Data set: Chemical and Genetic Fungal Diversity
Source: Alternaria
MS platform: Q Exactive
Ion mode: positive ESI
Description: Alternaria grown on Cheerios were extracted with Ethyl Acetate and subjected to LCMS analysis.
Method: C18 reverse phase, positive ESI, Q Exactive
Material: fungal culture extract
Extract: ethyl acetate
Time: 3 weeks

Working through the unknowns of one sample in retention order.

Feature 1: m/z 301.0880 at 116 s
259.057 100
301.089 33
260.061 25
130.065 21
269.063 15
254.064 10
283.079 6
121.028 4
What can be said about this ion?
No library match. Formula: undetermined. Precursor loses CH4O to 269.063.

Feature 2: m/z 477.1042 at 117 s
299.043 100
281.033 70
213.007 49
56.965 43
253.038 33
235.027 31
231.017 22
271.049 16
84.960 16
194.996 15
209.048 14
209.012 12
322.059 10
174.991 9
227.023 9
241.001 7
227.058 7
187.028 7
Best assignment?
Reads as metal adduct ion.

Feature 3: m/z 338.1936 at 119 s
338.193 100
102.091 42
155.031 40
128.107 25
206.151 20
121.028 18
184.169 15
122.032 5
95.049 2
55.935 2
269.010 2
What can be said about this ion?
Tentative composition C16H29NNaO5+.
Peaks: 338.193 = C16H29NNaO5+ (precursor); 206.151 = C11H21NNaO+; 184.169 = C11H22NO+; 155.031 = C5H8NaO4+; 128.107 = C7H14NO+; 121.028 = C7H5O2+; 102.091 = C5H12NO+; 95.049 = C6H7O+
Candidates for C16H29NO5 [M+Na]+, with the chance of each: COC(=O)CCC(=O)OC1CC(C)(C)N(CCO)C(C)(C)C1 (in silico), p=0.12; something else, p=0.88

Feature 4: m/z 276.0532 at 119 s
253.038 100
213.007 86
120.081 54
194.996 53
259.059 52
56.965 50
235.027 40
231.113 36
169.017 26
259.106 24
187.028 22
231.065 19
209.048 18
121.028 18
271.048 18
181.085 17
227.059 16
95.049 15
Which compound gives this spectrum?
Reads as metal adduct ion.

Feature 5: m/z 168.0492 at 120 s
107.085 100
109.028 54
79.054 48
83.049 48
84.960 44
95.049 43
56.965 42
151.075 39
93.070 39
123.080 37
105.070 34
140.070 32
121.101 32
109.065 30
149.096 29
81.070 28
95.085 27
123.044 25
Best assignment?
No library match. Formula: undetermined. Fragments with one fitting formula: 109.065 C7H9O+, 105.070 C8H9+, 95.049 C6H7O+, 93.070 C7H9+, 83.049 C5H7O+, 81.070 C6H9+, 79.054 C6H7+.

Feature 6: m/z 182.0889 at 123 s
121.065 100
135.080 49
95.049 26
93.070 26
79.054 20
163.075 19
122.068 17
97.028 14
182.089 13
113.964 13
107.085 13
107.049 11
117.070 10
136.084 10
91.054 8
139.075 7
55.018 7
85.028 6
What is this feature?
The ion is C10H13O3+. What was isolated is the M+1 isotope of that ion.

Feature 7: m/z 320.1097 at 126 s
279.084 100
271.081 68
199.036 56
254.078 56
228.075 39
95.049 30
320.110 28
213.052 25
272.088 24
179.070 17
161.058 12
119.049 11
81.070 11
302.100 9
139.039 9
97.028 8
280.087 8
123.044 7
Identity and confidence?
Tentative composition C14H19NNaO6+.
Peaks: 320.110 = C14H19NNaO6+ (precursor); 302.100 = C14H17NNaO5+ (loss of H2O); 279.084 = C12H16NaO6+ (loss of C2H3N); 228.075 = C12H13NaO3+•; 213.052 = C11H10NaO3+; 199.036 = C10H8NaO3+; 179.070 = C10H11O3+; 139.039 = C7H7O3+; 123.044 = C7H7O2+; 119.049 = C8H7O+; 97.028 = C5H5O2+; 95.049 = C6H7O+; 81.070 = C6H9+

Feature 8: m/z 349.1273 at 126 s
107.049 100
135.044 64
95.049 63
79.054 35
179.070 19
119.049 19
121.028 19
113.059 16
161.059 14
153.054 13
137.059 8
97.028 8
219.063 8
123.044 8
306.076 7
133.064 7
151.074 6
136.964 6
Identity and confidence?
Tentative composition C18H21O7+.
Peaks: 179.070 = C10H11O3+; 161.059 = C10H9O2+; 153.054 = C8H9O3+; 151.074 = C9H11O2+; 137.059 = C8H9O2+; 135.044 = C8H7O2+; 133.064 = C9H9O+; 123.044 = C7H7O2+; 121.028 = C7H5O2+; 119.049 = C8H7O+; 113.059 = C6H9O2+; 107.049 = C7H7O+; 97.028 = C5H5O2+; 95.049 = C6H7O+; 79.054 = C6H7+

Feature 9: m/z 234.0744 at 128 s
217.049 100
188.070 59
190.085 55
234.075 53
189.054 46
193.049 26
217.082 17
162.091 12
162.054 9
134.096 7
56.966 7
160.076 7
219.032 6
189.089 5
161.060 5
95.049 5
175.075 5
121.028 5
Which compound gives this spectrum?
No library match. Formula: undetermined. Precursor loses CO2 to 190.085. Fragments with one fitting formula: 134.096 C9H12N+.

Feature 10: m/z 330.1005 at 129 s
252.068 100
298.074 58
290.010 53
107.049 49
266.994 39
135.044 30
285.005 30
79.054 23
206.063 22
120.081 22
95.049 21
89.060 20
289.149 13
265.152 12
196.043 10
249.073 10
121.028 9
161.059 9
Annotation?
Reads as metal adduct ion.

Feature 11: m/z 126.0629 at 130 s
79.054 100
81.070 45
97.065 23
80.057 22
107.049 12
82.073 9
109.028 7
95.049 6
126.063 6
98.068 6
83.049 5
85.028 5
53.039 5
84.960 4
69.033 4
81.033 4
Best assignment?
Ion C7H9O2+, likely [M+H]+ of C7H8O2; structure open. What was isolated is the M+1 isotope of that ion.

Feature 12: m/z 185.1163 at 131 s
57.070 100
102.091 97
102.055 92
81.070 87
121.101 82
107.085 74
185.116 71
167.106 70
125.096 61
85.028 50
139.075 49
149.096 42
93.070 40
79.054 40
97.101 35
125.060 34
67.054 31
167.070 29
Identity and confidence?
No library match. Formula: undetermined. Precursor loses H2O to 167.106, C2H6O to 139.075, C2H4O2 to 125.096, CH2O2 + H2O to 121.101. Fragments with one fitting formula: 125.096 C8H13O+, 125.060 C7H9O2+, 121.101 C9H13+, 107.085 C8H11+, 97.101 C7H13+, 93.070 C7H9+, 85.028 C4H5O2+, 81.070 C6H9+, 79.054 C6H7+, 67.054 C5H7+, 57.070 C4H9+.

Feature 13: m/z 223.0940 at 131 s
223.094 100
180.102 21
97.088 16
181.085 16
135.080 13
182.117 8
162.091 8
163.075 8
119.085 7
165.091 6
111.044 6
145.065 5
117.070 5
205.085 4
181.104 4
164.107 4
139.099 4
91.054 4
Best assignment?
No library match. Formula: undetermined. Precursor loses H2O to 205.085. Fragments with one fitting formula: 111.044 C6H7O2+.

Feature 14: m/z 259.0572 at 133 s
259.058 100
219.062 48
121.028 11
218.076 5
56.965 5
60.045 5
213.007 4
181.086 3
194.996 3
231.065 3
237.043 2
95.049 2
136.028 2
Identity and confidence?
Tentative composition C12H12NaO5+. This ion alone may not settle the call.
Peaks: 259.058 = C12H12NaO5+ (precursor); 121.028 = C7H5O2+; 95.049 = C6H7O+

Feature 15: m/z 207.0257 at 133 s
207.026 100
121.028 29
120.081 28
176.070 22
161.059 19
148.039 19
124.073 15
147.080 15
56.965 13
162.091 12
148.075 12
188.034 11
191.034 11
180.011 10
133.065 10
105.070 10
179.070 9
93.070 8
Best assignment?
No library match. Formula: undetermined.

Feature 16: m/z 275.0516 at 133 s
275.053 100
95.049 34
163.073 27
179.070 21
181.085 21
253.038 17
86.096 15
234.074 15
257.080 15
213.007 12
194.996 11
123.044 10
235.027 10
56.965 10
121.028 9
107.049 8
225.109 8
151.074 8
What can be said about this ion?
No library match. Formula: undetermined. Fragments with one fitting formula: 123.044 C7H7O2+, 107.049 C7H7O+, 95.049 C6H7O+.

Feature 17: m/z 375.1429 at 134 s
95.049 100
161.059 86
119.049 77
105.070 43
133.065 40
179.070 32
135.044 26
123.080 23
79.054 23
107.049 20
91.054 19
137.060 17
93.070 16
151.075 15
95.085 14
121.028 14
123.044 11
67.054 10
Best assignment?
Tentative composition C20H23O7+.
Peaks: 179.070 = C10H11O3+; 161.059 = C10H9O2+; 151.075 = C9H11O2+; 137.060 = C8H9O2+; 135.044 = C8H7O2+; 133.065 = C9H9O+; 123.080 = C8H11O+; 123.044 = C7H7O2+; 121.028 = C7H5O2+; 119.049 = C8H7O+; 107.049 = C7H7O+; 105.070 = C8H9+; 95.085 = C7H11+; 95.049 = C6H7O+; 93.070 = C7H9+; 91.054 = C7H7+; 79.054 = C6H7+; 67.054 = C5H7+

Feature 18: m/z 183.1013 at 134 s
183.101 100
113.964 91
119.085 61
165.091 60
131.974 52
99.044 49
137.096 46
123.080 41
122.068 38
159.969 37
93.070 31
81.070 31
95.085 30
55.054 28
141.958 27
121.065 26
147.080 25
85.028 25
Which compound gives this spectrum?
The ion is C10H15O3+.
Peaks: 183.101 = C10H15O3+ (precursor); 165.091 = C10H13O2+ (loss of H2O); 147.080 = C10H11O+ (loss of 2 H2O); 137.096 = C9H13O+ (loss of CH2O2); 123.080 = C8H11O+ (loss of C2H4O2); 121.065 = C8H9O+ (loss of C2H6O2); 119.085 = C9H11+ (loss of CH2O2 + H2O); 99.044 = C5H7O2+ (loss of C5H8O); 95.085 = C7H11+ (loss of C3H4O3); 93.070 = C7H9+ (loss of C3H6O3); 85.028 = C4H5O2+ (loss of C6H10O); 81.070 = C6H9+; 55.054 = C4H7+

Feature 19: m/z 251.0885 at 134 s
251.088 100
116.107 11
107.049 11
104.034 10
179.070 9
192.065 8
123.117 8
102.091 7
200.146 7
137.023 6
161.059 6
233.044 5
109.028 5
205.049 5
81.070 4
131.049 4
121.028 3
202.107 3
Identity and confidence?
Ion C11H16NaO5+, likely [M+Na]+ of C11H16O5; structure open. A better scan would help confirm this.
Peaks: 251.088 = C11H16NaO5+ (precursor); 179.070 = C10H11O3+ (loss of CH5NaO2); 161.059 = C10H9O2+ (loss of CH7NaO3); 137.023 = C7H5O3+; 131.049 = C9H7O+; 123.117 = C9H15+; 121.028 = C7H5O2+; 109.028 = C6H5O2+; 107.049 = C7H7O+; 81.070 = C6H9+

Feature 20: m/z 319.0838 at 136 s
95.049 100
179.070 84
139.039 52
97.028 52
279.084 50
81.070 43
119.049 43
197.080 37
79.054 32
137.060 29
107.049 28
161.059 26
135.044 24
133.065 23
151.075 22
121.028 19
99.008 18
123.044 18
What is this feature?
Tentative composition C13H19O7S+.
Peaks: 197.080 = C10H13O4+; 179.070 = C10H11O3+; 161.059 = C10H9O2+; 151.075 = C9H11O2+; 139.039 = C7H7O3+; 137.060 = C8H9O2+; 135.044 = C8H7O2+; 133.065 = C9H9O+; 123.044 = C7H7O2+; 121.028 = C7H5O2+; 119.049 = C8H7O+; 107.049 = C7H7O+; 99.008 = C4H3O3+; 97.028 = C5H5O2+; 95.049 = C6H7O+; 81.070 = C6H9+; 79.054 = C6H7+

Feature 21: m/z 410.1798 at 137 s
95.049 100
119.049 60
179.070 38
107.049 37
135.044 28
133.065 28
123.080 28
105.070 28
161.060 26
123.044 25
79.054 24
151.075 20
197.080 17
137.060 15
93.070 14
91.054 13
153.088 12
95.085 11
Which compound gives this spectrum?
Tentative composition C20H28NO8+.
Peaks: 197.080 = C10H13O4+; 179.070 = C10H11O3+; 161.060 = C10H9O2+; 151.075 = C9H11O2+; 137.060 = C8H9O2+; 135.044 = C8H7O2+; 133.065 = C9H9O+; 123.080 = C8H11O+; 123.044 = C7H7O2+; 119.049 = C8H7O+; 107.049 = C7H7O+; 105.070 = C8H9+; 95.085 = C7H11+; 95.049 = C6H7O+; 93.070 = C7H9+; 91.054 = C7H7+; 79.054 = C6H7+
Candidates for C20H24O8 [M+NH4]+, with the chance of each: Vermiculine, CC(=O)CC1CCC(=O)C=CC(=O)OC(CC(C)=O)CCC(=O)C=CC(=O)O1, p=0.20; Vermiculinic acid, CC(=O)C=CCCC(=O)C=CC(=O)OC(CCC(=O)C=CC(=O)O)CC(C)=O, p=0.13; something else, p=0.67

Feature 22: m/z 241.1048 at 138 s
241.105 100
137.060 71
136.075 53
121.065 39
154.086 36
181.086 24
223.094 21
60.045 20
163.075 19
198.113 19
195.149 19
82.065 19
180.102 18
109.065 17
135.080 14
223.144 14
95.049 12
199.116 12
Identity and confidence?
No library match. Formula: undetermined. Precursor loses H2O to 223.094. Fragments with one fitting formula: 136.075 C8H10NO+, 82.065 C5H8N+, 60.045 C2H6NO+. Possible markers: 136.075 (tyrosine immonium).

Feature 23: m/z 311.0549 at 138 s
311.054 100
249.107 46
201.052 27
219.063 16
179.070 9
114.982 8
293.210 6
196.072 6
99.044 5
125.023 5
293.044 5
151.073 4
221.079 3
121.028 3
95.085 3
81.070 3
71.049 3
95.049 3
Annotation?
Ion C12H16NaO6S+, likely [M+Na]+ of C12H16O6S; structure open. This ion alone may not settle the call.
Peaks: 311.054 = C12H16NaO6S+ (precursor); 293.044 = C12H14NaO5S+ (loss of H2O); 221.079 = C10H14NaO4+ (loss of C2H2O2S); 219.063 = C10H12NaO4+ (loss of C2H4O2S); 201.052 = C10H10NaO3+; 179.070 = C10H11O3+; 151.073 = C7H12NaO2+; 125.023 = C6H5O3+; 121.028 = C7H5O2+; 114.982 = C2H4NaO2S+; 99.044 = C5H7O2+; 95.085 = C7H11+; 95.049 = C6H7O+; 81.070 = C6H9+; 71.049 = C4H7O+

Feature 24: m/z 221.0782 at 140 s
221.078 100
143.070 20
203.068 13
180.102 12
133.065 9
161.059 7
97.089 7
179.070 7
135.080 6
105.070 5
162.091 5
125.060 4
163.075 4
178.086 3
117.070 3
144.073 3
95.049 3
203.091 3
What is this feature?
Ion C10H14NaO4+, likely [M+Na]+ of C10H14O4; structure open. A better scan would help confirm this.
Peaks: 221.078 = C10H14NaO4+ (precursor); 203.068 = C10H12NaO3+ (loss of H2O); 179.070 = C10H11O3+ (loss of H3NaO); 163.075 = C10H11O2+ (loss of H3NaO2); 161.059 = C10H9O2+ (loss of H5NaO2); 143.070 = C7H11O3+ (loss of C3H3NaO); 135.080 = C9H11O+ (loss of CH3NaO3); 133.065 = C9H9O+ (loss of CH5NaO3); 125.060 = C7H9O2+ (loss of C3H5NaO2); 117.070 = C9H9+; 105.070 = C8H9+; 95.049 = C6H7O+

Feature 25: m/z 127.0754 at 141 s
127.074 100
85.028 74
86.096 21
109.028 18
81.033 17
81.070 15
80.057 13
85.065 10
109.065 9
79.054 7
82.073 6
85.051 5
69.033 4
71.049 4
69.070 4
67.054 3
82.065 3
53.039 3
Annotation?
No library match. Formula: undetermined. Precursor loses C2H2O to 85.065, C3H6 to 85.028, CH2O2 to 81.070, C2H6O to 81.033. Fragments with one fitting formula: 109.065 C7H9O+, 85.065 C5H9O+, 85.028 C4H5O2+, 81.070 C6H9+, 81.033 C5H5O+, 79.054 C6H7+, 71.049 C4H7O+, 69.033 C4H5O+.
